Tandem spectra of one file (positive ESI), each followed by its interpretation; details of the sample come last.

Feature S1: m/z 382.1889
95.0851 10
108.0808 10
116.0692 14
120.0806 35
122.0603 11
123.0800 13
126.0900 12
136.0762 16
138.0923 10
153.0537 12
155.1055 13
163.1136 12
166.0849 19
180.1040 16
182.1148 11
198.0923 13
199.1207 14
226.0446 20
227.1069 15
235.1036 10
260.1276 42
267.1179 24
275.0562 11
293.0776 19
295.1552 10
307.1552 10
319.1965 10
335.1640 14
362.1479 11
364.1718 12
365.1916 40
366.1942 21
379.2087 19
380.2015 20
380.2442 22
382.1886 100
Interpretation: Losses from the precursor: C2H5NO2 to 307.1552. By mass alone: 116.0692 C5H10NO2+. Observed at 4.1 min.

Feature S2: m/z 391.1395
164.0711 3
239.0706 4 C15H11O3+
253.0880 10 C16H13O3+
271.0976 41 C16H15O4+
272.1033 4
281.0810 27 C17H13O4+
282.0880 10
283.0930 5
285.1108 6 C17H17O4+
295.0978 5 C18H15O4+
298.0829 7
299.0909 4
313.1072 100 C18H17O5+
314.1107 17
315.1123 3
355.1192 29 C20H19O6+
356.1257 5
375.2154 3
389.1918 5
Interpretation: Ion C20H23O8+, likely [M+H]+ of C20H22O8; structure open. Observed at 4.5 min.
Possible structures for C20H22O8 [M+H]+ (probability): COc1cc(CCC(=O)O)cc(-c2cc(CCC(=O)O)cc(OC)c2O)c1O, p=30%; COc1ccc(-c2c(CCC(=O)O)cc(OC)c(OC)c2OC)c(C(=O)O)c1, p=4%; none of these, p=66%

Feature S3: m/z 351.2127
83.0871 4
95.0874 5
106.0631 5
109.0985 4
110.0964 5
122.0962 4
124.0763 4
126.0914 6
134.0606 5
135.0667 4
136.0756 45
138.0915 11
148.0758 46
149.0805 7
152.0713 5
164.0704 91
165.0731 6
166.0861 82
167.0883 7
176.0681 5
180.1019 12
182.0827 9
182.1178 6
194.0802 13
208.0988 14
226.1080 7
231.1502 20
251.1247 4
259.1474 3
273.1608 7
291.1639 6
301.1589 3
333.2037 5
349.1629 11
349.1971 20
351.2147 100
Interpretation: Best ion formula, uncertain: C18H32NaO5+. This ion alone may not settle the call. Some main peaks are unassigned, so the spectrum may be mixed. Observed at 4.6 min.

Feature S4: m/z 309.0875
131.0495 4 C9H7O+
180.0808 4 C13H10N+
205.0759 5 C14H9N2+
206.0838 17
207.0903 7 C14H11N2+
235.0864 7 C15H11N2O+
263.0820 100 C16H11N2O2+
264.0858 17
281.0924 9 C16H13N2O3+
309.0868 4 precursor
Interpretation: Likely Flazin, O=C(O)c1cc2c([nH]c3ccccc32)c(-c2ccc(CO)o2)n1 (C17H12N2O4, [M+H]+). Observed at 4.6 min.
Possible structures for C17H12N2O4 [M+H]+ (probability): Flazin, O=C(O)c1cc2c([nH]c3ccccc32)c(-c2ccc(CO)o2)n1, p=81%; none of these, p=19%

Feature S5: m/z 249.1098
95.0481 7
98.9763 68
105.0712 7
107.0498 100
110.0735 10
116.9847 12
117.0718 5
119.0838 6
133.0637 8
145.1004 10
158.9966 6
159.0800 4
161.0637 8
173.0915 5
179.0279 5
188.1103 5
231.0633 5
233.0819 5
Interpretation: Tentative formulas, best first: C10H21N2OS2+, score 0.14. Observed at 4.8 min.

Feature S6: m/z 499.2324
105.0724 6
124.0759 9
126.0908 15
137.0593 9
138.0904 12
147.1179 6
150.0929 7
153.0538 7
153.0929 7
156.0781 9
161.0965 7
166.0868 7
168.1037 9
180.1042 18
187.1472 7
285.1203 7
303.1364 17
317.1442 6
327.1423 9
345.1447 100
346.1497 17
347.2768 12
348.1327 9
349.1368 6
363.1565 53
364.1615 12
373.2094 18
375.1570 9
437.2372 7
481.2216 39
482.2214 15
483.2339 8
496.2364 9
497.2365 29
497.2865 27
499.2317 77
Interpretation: The ion is C26H36NaO8+. This ion alone may not settle the call. Some main peaks are unassigned, so the spectrum may be mixed. Observed at 4.9 min.

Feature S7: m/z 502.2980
345.1456 23
346.1481 5
363.1552 5
380.3326 5 C25H43NNa+
382.3482 100 C25H45NNa+
383.3513 30
384.3547 4
500.2827 7
502.2978 55 precursor
Interpretation: Best ion formula, uncertain: C27H45NNaO4S+. This ion alone may not settle the call. Observed at 5.1 min.

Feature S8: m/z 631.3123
180.1029 8 C10H14NO2+
202.0846 24
204.0643 10
205.0707 6
206.0786 3
291.1700 4
303.1706 4
325.1525 21
326.1558 5
329.1485 100
330.1508 20
331.1620 6
631.3122 15 precursor
Interpretation: Best ion formula, uncertain: C33H44N4NaO7+. Observed at 5.1 min.
Possible structures for C33H44N4O7 [M+Na]+ (probability): CCC1=C(C)C(Cc2[nH]c(Cc3[nH]c(CC4NC(=O)C(C)=C4CCO)c(C)c3CCC(=O)O)c(CCC(=O)O)c2C)NC1=O, p=25%; none of these, p=75%

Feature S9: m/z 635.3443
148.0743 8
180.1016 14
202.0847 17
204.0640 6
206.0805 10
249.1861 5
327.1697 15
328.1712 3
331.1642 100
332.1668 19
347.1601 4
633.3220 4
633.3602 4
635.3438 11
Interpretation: Ion C33H48N4NaO7+, likely [M+Na]+ of C33H48N4O7; structure open. Likely class: Tetrapyrroles and derivatives. This ion alone may not settle the call. Observed at 5.3 min.

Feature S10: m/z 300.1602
84.0821 5 C5H10N+
86.0980 5 C5H12N+
103.0551 5 C8H7+
112.0764 56 C6H10NO+
120.0812 6 C8H10N+
123.0445 100 C7H7O2+
124.0480 5
124.0748 7 C7H10NO+
131.0486 8 C9H7O+
138.0913 20 C8H12NO+
141.0705 23 C11H9+
148.0766 6 C9H10NO+
149.0602 10 C9H9O2+
150.0913 4 C9H12NO+
151.0985 6
164.1072 25 C10H14NO+
166.0859 8 C9H12NO2+
169.0647 45 C12H9O+
170.0673 5
178.1233 8 C11H16NO+
179.1306 25
180.1373 10 C11H18NO+
187.0750 5 C12H11O2+
189.0932 5 C12H13O2+
197.0598 11 C13H9O2+
199.0788 5
214.1093 5
215.0707 11 C13H11O3+
215.1180 16
215.1560 6
226.1221 7 C15H16NO+
228.1248 8
229.1338 8
230.1420 12
243.1497 84
244.1518 7
Interpretation: [M+H]+ of C18H21NO3; best candidate, uncertain: O=C(C=CC=CC=Cc1ccc(O)c(O)c1)N1CCCCC1. Observed at 5.4 min.
Possible structures for C18H21NO3 [M+H]+ (probability): O=C(C=CC=CC=Cc1ccc(O)c(O)c1)N1CCCCC1, p=61%; none of these, p=39%

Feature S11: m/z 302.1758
84.0813 6 C5H10N+
86.0973 5 C5H12N+
112.0764 61 C6H10NO+
113.0804 4
123.0447 100 C7H7O2+
124.0478 10
124.0762 6 C7H10NO+
136.0768 5 C8H10NO+
138.0914 18 C8H12NO+
141.0697 6 C11H9+
148.0758 6 C9H10NO+
149.0605 7 C9H9O2+
164.1078 25 C10H14NO+
166.0859 9 C9H12NO2+
169.0649 7 C12H9O+
171.0815 3
175.0761 6 C11H11O2+
178.1230 7 C11H16NO+
179.1308 33
180.1022 4 C10H14NO2+
180.1370 14
189.0924 5 C12H13O2+
213.1031 4
214.1106 4
215.1195 12
215.1568 5
217.0869 3
226.1241 4 C15H16NO+
227.1185 4
228.1258 9
229.1350 6
230.1415 8
231.1447 3
243.1497 76
244.1528 15
302.1757 74 precursor
Interpretation: Ion C18H24NO3+, likely [M+H]+ of C18H23NO3; structure open. Observed at 5.4 min.
Possible structures for C18H23NO3 [M+H]+ (probability): O=C(C=CC=CCCc1ccc(O)c(O)c1)N1CCCCC1 (in silico), p=17%; none of these, p=83%

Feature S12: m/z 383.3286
72.0821 18 C4H10N+
91.0546 6 C7H7+
93.0706 9 C7H9+
95.0855 8 C7H11+
107.0858 6 C8H11+
109.1008 23 C8H13+
121.1040 6
126.0916 10 C7H12NO+
133.1012 7 C10H13+
137.0562 8
145.1035 6 C11H13+
147.1202 9
149.0945 6
149.1313 5 C11H17+
151.1086 7 C5H15N2O3+
157.0997 6 C12H13+
159.1148 6 C7H15N2O2+
161.1344 8 C12H17+
163.1485 6 C12H19+
168.1018 7 C9H14NO2+
171.1163 8 C13H15+
173.1306 6 C8H17N2O2+
175.1490 6 C13H19+
181.0814 6
197.1292 7 C10H17N2O2+
199.1450 6 C10H19N2O2+
233.1574 6
279.1590 6
319.1547 5
330.2776 7 C22H36NO+
348.2902 100 C22H38NO2+
349.2926 27
365.3152 42 C22H41N2O2+
366.3199 7
381.2287 17
381.3010 5
Interpretation: Ion C22H43N2O3+, likely [M+H]+ of C22H42N2O3; structure open. Observed at 5.5 min.

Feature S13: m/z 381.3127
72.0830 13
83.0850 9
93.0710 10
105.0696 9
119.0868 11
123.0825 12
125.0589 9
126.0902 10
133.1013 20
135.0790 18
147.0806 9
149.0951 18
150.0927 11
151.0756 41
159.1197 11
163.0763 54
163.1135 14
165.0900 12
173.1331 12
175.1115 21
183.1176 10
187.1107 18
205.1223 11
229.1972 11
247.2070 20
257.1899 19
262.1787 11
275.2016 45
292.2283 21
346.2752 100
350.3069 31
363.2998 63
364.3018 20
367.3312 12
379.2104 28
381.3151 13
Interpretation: Best ion formula, uncertain: C27H41O+. May be an in-source fragment. Observed at 5.7 min.

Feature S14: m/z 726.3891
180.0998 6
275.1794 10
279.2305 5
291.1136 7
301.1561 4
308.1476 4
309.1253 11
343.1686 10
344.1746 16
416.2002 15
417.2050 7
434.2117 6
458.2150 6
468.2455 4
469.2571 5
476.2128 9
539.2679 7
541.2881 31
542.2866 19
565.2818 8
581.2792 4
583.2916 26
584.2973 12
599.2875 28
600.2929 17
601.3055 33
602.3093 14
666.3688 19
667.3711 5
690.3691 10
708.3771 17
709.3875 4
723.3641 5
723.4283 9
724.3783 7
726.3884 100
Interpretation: Losses from the precursor: H2O to 708.3771, 2 H2O to 690.3691, C2H4O2 to 666.3688. Tentative formulas, best first: C40H56NO11+, score 0.42. Observed at 5.8 min.

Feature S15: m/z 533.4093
107.0863 1 C8H11+
112.0864 1 C5H10N3+
115.0885 1 C5H11N2O+
116.0718 1 C5H10NO2+
126.0915 1 C7H12NO+
147.0820 1 C10H11O+
158.0926 6 C6H12N3O2+
168.1029 1 C9H14NO2+
171.1088 1
175.1200 7 C6H15N4O2+
180.1025 1 C10H14NO2+
193.1250 1 C12H17O2+
249.1456 1
309.1715 1
319.1549 1
323.2752 1 C24H35+
335.1849 1
341.2856 1 C24H37O+
345.1796 1
377.1937 1
393.2237 1
419.2419 4
420.2493 1
456.3538 2 C29H46NO3+
461.2529 1
470.2638 1
473.2996 1
477.2832 1
498.3726 4 C30H48N3O3+
499.3726 1
517.3205 1
530.3529 1
531.2965 4
531.3315 3
531.3698 6
533.4081 100 precursor
Interpretation: Tentatively argininolithocholic acid, CC(CCC(=O)NC(CCCNC(=N)N)C(=O)O)C1CCC2C3CCC4CC(O)CCC4(C)C3CCC12C or a related isomer (C30H52N4O4, [M+H]+). Observed at 5.8 min.

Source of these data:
Species: Homo sapiens
MS platform: maXis
Preparation in this study: C18 reversed-phase UPLC coupled to Bruker Daltonics maXis Impact QTOF mass spectrometer.
Study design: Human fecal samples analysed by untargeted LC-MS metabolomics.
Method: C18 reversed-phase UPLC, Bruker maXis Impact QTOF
Material: feces
Study: ONR - Human- QTOF
